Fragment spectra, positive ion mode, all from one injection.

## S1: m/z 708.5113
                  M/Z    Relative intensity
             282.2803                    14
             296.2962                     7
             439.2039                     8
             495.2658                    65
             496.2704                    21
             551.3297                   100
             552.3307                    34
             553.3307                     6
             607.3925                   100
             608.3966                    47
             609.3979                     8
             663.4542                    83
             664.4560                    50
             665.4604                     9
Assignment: Tentative formulas, best first: C37H76NO7P2+ (61% of fragment height). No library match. It comes off at 11.8 min.

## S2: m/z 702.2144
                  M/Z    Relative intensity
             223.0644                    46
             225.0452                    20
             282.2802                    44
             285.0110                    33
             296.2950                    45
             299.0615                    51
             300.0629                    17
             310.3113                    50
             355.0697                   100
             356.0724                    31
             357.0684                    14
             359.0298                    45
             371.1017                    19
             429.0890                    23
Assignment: Reads as siloxane background ion. It comes off at 10.0 min.

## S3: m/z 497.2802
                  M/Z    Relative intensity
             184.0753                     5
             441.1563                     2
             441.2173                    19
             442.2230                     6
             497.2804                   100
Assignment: Ion formula C28H43NaO4P+; adduct and structure open. Another ion of the same compound would help confirm this. It comes off at 8.2 min.

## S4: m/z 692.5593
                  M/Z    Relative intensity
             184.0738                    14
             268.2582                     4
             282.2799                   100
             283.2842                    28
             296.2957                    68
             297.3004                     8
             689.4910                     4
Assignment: Ion formula probably C38H76NO9+. What was isolated is the M+2 isotope of that ion. It comes off at 9.5 min.

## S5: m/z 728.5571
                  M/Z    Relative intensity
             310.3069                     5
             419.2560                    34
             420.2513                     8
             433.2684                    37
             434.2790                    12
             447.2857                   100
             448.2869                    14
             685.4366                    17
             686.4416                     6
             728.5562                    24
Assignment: Ion formula probably C41H79NO7P+. A better scan would help confirm this. It comes off at 11.4 min.

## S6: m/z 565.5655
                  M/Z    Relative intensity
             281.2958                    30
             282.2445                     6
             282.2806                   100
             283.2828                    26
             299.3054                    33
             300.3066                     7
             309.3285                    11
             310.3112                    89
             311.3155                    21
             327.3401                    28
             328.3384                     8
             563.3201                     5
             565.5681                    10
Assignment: Tentatively N-[2-(hexadecanoylamino)ethyl]octadecanamide, CCCCCCCCCCCCCCCCCC(=O)NCCNC(=O)CCCCCCCCCCCCCCC or a related isomer (C36H72N2O2, [M+H]+). It comes off at 13.0 min.

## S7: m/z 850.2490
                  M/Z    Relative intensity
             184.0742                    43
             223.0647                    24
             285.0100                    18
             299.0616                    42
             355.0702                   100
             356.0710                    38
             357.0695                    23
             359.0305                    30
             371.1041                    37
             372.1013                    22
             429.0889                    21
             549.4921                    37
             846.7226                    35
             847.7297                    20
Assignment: Reads as siloxane background ion. It comes off at 11.0 min.

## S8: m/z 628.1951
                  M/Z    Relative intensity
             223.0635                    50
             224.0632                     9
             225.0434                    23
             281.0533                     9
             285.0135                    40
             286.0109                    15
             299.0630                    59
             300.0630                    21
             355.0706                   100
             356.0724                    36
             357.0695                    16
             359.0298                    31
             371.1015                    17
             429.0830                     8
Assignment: Reads as siloxane background ion. It comes off at 9.5 min.

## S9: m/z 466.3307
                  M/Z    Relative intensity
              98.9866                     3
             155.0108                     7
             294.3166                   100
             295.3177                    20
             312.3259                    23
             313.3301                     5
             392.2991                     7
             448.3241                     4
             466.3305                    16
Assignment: A weak lead: LPE O-18:1, C23H48NO6P, [M+H]+. Another ion of the same compound would help confirm this. It comes off at 7.8 min.
Assigned peaks: 155.0108 = C3H8O5P+; 294.3166 = C20H40N+; 466.3305 = C23H49NO6P+ (precursor)

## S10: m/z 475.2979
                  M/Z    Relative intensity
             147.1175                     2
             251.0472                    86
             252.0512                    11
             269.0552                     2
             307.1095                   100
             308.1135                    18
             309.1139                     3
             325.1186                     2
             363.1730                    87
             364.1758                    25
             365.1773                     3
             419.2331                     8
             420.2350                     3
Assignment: Ion formula probably C28H44O4P+. A better scan would help confirm this. It comes off at 8.2 min.

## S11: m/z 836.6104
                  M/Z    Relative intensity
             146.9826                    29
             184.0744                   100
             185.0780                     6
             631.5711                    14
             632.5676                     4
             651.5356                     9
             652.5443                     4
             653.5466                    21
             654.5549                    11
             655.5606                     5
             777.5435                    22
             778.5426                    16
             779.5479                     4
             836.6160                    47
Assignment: A weak lead: PC 40:6, C48H84NO8P, [M+H]+. What was isolated is the M+2 isotope of that ion. It comes off at 8.9 min.

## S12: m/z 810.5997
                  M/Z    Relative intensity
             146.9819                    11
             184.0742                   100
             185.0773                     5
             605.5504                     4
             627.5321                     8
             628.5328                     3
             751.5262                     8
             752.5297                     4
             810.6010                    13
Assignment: Likely formula C46H84NO8P ([M+H]+, ion C46H85NO8P+). Likely class: Glycerophospholipids. It comes off at 8.7 min.

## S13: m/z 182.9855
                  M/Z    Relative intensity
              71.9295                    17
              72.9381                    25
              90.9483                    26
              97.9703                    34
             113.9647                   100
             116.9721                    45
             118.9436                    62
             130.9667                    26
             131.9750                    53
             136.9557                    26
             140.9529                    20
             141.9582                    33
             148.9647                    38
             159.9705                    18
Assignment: Reads as inorganic or metal-containing ion. It comes off at 13.4 min.

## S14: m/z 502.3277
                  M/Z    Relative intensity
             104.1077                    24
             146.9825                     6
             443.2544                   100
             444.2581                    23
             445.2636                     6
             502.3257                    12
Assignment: Ion formula C24H50NNaO6P+; adduct and structure open. It comes off at 7.2 min.

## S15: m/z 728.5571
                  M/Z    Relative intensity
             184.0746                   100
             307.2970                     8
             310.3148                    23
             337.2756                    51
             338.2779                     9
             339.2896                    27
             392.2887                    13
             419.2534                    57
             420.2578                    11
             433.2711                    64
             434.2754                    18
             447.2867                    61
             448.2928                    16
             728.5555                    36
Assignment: Ion formula probably C41H79NO7P+. A better scan would help confirm this. It comes off at 10.1 min.

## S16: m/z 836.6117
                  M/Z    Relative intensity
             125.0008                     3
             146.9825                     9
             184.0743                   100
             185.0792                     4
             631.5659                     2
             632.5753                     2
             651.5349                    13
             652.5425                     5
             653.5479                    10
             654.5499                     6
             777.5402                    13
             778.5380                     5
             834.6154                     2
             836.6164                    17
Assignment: A weak lead: PC 40:6, C48H84NO8P, [M+H]+. What was isolated is the M+2 isotope of that ion. It comes off at 8.8 min.

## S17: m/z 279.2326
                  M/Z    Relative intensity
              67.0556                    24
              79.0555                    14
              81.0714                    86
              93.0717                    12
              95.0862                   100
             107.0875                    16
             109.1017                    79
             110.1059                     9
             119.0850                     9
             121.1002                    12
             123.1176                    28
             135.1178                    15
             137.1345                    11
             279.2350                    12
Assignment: Likely the lipid FA 18:3 (C18H30O2, [M+H]+). It comes off at 8.2 min.
Assigned peaks: 67.0556 = C5H7+; 79.0555 = C6H7+; 81.0714 = C6H9+; 95.0862 = C7H11+; 109.1017 = C8H13+; 123.1176 = C9H15+; 135.1178 = C10H15+; 279.2350 = C18H31O2+ (precursor)

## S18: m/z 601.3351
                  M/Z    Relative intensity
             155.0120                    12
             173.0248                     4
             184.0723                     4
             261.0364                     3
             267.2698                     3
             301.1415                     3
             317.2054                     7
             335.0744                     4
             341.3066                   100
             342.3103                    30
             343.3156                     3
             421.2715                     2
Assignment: Likely the lipid LPI 18:0 (C27H53O12P, [M+H]+). It comes off at 7.4 min.
Assigned peaks: 155.0120 = C3H8O5P+; 341.3066 = C21H41O3+

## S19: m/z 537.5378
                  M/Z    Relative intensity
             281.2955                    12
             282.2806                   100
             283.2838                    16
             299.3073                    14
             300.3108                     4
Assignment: Tentatively N-[2-(hexadecanoylamino)ethyl]hexadecanamide, CCCCCCCCCCCCCCCC(=O)NCCNC(=O)CCCCCCCCCCCCCCC or a related isomer (C34H68N2O2, [M+H]+). Likely class: Fatty Acyls. It comes off at 11.9 min.
Candidates for C34H68N2O2 [M+H]+, with the chance of each: 0.68 N-[2-(hexadecanoylamino)ethyl]hexadecanamide, CCCCCCCCCCCCCCCC(=O)NCCNC(=O)CCCCCCCCCCCCCCC; 0.32 something else
Assigned peaks: 282.2806 = C18H36NO+; 299.3073 = C18H39N2O+

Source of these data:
Source given for the study: food metagenome
Mass spectrometer: maXis
Preparation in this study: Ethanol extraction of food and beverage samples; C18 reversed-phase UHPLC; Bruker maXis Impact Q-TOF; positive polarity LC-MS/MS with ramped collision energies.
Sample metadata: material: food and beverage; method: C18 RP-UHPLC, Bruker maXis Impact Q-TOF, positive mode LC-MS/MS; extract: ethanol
Project: Global Foodomics dataset 3500
